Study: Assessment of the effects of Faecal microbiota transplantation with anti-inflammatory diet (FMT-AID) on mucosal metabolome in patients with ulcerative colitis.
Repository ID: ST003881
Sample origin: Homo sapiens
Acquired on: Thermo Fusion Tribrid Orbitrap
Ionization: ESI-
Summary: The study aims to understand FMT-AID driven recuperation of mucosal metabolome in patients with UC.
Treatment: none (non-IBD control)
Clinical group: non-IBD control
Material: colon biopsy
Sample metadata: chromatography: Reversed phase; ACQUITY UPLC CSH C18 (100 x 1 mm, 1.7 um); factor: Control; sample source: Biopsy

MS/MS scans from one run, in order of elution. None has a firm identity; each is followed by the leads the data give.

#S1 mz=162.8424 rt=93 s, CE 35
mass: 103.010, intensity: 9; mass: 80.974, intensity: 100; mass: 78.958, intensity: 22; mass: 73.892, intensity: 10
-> Likely inorganic or metal-containing ion. (p = 0.65) The spectrum may be mixed.

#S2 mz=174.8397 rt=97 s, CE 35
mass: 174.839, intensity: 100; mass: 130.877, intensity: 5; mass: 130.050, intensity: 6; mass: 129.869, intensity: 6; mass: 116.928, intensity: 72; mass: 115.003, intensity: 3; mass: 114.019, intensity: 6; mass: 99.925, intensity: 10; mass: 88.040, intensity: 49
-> Formula: undetermined. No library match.

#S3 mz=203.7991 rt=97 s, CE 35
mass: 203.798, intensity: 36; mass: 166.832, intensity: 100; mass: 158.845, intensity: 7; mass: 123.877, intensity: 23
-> Likely inorganic or metal-containing ion. (p = 0.80)

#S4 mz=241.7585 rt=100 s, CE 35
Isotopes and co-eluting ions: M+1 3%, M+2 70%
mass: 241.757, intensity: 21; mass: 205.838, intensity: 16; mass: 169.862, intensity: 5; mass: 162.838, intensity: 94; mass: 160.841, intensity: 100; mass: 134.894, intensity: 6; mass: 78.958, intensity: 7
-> Likely inorganic or metal-containing ion. (p = 0.80)

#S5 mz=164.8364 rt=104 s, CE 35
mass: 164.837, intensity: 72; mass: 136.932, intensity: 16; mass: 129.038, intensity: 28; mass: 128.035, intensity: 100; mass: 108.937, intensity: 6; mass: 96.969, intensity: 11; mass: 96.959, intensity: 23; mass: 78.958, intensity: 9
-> Likely inorganic or metal-containing ion. (p = 0.80) The spectrum may be mixed.

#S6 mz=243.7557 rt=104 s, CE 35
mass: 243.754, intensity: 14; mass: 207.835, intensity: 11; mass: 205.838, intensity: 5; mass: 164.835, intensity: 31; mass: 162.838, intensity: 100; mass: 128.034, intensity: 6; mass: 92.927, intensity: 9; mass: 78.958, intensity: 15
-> Likely inorganic or metal-containing ion. (p = 0.80)

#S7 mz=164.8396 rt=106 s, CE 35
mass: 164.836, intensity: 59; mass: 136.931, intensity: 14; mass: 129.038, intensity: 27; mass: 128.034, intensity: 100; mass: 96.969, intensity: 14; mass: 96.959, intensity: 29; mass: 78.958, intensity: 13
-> Likely inorganic or metal-containing ion. (p = 0.80) The spectrum may be mixed.

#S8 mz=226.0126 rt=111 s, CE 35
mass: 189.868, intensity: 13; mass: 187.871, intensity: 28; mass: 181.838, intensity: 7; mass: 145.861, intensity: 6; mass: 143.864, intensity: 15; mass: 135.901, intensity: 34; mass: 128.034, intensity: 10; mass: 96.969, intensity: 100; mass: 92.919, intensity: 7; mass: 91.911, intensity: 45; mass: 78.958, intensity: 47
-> Tentative composition C5H9NO7P-. This spectrum alone may not be enough to confirm it. (p = 0.79) The spectrum may be mixed.
Possible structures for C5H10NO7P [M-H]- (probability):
gamma-Glutamyl phosphate, NC(CCC(=O)OP(=O)(O)O)C(=O)O (21%)
something else (79%)
Peak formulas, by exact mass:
128.034 C5H6NO3- (loss of H3PO4)
96.969 H2O4P-
78.958 O3P-

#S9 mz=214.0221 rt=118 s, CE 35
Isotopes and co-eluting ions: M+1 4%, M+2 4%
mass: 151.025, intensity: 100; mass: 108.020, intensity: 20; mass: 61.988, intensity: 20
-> The ion is C5H4N5O5-.

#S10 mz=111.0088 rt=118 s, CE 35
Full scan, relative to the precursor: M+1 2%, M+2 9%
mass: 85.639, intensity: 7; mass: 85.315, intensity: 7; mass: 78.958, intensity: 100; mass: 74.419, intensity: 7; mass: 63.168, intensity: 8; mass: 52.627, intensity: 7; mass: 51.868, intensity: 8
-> Tentative composition C5H3O3-. This scan alone may not settle the call. Some main peaks are unassigned, so the spectrum may be mixed.

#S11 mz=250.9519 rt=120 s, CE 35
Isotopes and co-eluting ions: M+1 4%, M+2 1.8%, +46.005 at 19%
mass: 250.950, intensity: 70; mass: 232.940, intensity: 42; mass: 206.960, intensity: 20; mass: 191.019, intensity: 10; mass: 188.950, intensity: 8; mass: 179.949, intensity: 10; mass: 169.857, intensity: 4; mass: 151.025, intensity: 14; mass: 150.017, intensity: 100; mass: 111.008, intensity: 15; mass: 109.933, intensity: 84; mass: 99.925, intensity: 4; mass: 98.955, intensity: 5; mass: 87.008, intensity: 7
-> Likely inorganic or metal-containing ion. (p = 0.80)

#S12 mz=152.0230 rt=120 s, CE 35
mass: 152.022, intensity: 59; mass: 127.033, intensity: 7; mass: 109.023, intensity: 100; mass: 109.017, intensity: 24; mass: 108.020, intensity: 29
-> Formula: undetermined. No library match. The spectrum may be mixed.

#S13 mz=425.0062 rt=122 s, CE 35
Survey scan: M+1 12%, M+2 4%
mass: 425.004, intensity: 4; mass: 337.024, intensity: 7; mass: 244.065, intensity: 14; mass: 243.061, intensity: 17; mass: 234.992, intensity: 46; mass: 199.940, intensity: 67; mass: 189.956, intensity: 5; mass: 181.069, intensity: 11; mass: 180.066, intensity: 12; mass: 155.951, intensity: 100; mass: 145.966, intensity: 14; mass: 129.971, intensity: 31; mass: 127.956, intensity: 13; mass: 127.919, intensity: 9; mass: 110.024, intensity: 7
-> Tentative composition C14H11N4O8P2-. (p = 0.58).
Peak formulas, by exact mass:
425.004 C14H11N4O8P2- (precursor)
337.024 C12H11N4O4P2- (loss of C2O4)
199.940 C4N3O3P2-
189.956 C3H2N3O3P2-
110.024 C5H4NO2-

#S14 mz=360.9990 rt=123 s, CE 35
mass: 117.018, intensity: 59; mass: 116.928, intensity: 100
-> Likely inorganic or metal-containing ion. (p = 0.80) The spectrum may be mixed.

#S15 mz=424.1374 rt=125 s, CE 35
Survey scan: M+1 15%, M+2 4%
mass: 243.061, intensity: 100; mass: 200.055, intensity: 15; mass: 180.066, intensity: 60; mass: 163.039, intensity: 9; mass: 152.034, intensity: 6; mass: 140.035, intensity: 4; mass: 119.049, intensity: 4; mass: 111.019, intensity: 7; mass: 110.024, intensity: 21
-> Candidate ion formulas, none certain: C18H22N3O9- (score 0.77, explains 100%). The first would be C18H23N3O9 as [M-H]-. Assuming C18H22N3O9-: main product ions: 243.061 C9H11N2O6-, 200.055 C8H10NO5-, 180.066 C9H10NO3-, 163.039 C9H7O3-, 152.034 C7H6NO3-, 140.035 C6H6NO3-, 119.049 C8H7O-, 111.019 C4H3N2O2-, 110.024 C5H4NO2-. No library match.

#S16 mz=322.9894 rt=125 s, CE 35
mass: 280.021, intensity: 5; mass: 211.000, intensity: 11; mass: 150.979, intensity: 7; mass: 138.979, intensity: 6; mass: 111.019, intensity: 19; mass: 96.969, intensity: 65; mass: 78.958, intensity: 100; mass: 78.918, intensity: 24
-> Likely inorganic or metal-containing ion. (p = 0.80) The spectrum may be mixed.
